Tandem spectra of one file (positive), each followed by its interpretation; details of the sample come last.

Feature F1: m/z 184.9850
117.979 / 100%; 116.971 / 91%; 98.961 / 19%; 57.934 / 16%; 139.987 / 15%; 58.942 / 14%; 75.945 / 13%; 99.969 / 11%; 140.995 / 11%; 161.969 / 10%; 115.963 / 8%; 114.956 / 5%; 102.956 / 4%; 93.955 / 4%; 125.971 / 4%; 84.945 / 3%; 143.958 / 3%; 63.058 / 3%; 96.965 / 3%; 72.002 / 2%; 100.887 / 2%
Likely inorganic or metal-containing ion. (p = 0.80). tR 7.0 min. CE 35.

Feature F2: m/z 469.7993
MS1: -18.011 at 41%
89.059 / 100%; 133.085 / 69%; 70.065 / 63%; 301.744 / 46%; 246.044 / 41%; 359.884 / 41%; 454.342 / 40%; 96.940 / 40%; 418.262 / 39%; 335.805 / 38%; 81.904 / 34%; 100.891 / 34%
Likely inorganic or metal-containing ion. A better scan would help confirm this. (p = 0.78). tR 7.0 min. CE 35.

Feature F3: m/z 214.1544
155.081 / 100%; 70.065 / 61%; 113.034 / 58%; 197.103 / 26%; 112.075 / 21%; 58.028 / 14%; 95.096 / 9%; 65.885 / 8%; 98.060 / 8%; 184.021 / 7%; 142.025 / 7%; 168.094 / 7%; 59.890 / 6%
Tentative composition C10H20N3O2+. (p = 0.73) The spectrum may be mixed. tR 7.0 min. CE 35.
Peak assignments: 58.028: C2H4NO+; 70.065: C4H8N+; 98.060: C5H8NO+; 112.075: C6H10NO+; 113.034: C4H5N2O2+; 155.081: C7H11N2O2+

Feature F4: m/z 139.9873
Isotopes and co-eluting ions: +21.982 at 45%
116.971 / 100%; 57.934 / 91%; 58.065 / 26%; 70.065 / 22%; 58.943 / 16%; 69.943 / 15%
Likely inorganic or metal-containing ion. A better scan would help confirm this. (p = 0.78). tR 7.1 min. CE 35.

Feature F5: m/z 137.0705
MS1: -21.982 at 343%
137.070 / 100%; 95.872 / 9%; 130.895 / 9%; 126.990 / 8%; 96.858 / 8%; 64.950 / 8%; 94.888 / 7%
Tentative composition C7H9N2O+. tR 7.1 min. CE 35.

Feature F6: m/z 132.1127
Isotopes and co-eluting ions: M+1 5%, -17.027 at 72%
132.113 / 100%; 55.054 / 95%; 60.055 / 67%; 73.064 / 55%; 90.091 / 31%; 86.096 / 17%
[M+H]+ of C5H13N3O; best candidate, uncertain: 4-Guanidino-1-butanol, N=C(N)NCCCCO. Class: Organonitrogen compounds. (p = 0.68). tR 7.1 min. CE 35.
Peak assignments: 55.054: C4H7+; 73.064: C4H9O+; 90.091: C4H12NO+; 132.113: C5H14N3O+ (precursor)
Ranked candidates for C5H13N3O [M+H]+: 4-Guanidino-1-butanol, N=C(N)NCCCCO: 68%; something else: 32%

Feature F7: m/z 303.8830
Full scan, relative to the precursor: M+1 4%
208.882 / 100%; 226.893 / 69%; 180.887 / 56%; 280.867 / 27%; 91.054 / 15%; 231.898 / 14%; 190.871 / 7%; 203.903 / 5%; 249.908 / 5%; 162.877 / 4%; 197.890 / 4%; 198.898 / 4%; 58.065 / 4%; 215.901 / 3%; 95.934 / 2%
Likely inorganic or metal-containing ion. (p = 0.80). tR 7.1 min. CE 35.

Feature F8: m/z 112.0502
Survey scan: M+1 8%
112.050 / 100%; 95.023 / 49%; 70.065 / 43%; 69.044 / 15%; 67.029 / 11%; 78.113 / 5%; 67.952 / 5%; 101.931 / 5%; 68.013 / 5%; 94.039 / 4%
[M+H]+ of C4H5N3O, probably Cytosine, N=c1ccnc(O)[nH]1. Class: Diazines. (p = 0.80). tR 7.1 min. CE 35.
Peak assignments: 67.029: C3H3N2+; 68.013: C3H2NO+; 69.044: C3H5N2+; 94.039: C4H4N3+; 95.023: C4H3N2O+; 112.050: C4H6N3O+ (precursor)
Ranked candidates for C4H5N3O [M+H]+: Cytosine, N=c1ccnc(O)[nH]1: 80%; something else: 20%

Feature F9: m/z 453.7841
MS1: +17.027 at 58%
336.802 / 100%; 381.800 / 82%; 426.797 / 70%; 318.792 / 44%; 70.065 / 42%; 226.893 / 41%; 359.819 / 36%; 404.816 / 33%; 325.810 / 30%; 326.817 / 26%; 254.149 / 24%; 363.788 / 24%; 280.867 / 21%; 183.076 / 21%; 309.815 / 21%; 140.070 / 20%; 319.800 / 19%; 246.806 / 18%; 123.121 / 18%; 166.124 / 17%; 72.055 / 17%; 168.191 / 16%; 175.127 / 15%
Likely inorganic or metal-containing ion. (p = 0.80). tR 7.1 min. CE 35.

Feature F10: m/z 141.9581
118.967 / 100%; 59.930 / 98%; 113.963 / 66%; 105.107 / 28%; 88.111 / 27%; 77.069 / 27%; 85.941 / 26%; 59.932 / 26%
Likely inorganic or metal-containing ion. (p = 0.65) The spectrum may be mixed. tR 7.1 min. CE 35.

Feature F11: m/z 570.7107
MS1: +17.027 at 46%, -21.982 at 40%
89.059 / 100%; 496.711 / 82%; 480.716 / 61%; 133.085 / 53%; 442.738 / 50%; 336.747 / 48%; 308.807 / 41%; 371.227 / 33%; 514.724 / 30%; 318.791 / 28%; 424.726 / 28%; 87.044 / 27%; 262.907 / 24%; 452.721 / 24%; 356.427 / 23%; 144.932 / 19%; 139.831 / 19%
Not annotated. tR 7.1 min. CE 35.

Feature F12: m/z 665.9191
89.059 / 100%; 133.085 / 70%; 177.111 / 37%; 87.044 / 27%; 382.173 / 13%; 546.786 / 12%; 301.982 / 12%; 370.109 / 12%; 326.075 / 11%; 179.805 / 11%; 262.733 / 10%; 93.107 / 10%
Unknown. The spectrum may be mixed. tR 7.1 min. CE 35.

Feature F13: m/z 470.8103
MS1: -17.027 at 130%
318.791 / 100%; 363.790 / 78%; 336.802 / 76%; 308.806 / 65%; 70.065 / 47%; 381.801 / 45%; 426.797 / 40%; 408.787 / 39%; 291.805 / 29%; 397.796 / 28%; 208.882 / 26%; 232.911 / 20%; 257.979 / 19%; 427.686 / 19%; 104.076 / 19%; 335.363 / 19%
Likely inorganic or metal-containing ion. (p = 0.80). tR 7.1 min. CE 35.

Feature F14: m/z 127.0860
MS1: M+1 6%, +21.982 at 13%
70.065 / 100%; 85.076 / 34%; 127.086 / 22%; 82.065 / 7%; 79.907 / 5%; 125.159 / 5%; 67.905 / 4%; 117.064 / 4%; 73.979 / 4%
Likely formula C6H10N2O ([M+H]+, ion C6H11N2O+). (p = 0.75). tR 7.1 min. CE 35.
Peak assignments: 70.065: C4H8N+; 82.065: C5H8N+; 85.076: C4H9N2+; 127.086: C6H11N2O+ (precursor)

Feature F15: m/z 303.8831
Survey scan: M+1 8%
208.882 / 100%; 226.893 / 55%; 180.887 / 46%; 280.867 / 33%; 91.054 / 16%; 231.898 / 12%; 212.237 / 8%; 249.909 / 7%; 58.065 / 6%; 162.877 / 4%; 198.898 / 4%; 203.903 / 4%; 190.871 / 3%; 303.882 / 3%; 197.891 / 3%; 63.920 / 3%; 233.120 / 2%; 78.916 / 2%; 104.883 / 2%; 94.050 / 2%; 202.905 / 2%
Likely inorganic or metal-containing ion. (p = 0.80). tR 7.1 min. CE 35.

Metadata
Source: Homo sapiens
Instrument: Obitrap ID-X Tribrid
Method: HILIC, positive ESI, metabolomics
Clinical group: deceased body donor
Decomposition stage: Skeletonised
Time: 834 days post-mortem
Material: tibial bone
Title: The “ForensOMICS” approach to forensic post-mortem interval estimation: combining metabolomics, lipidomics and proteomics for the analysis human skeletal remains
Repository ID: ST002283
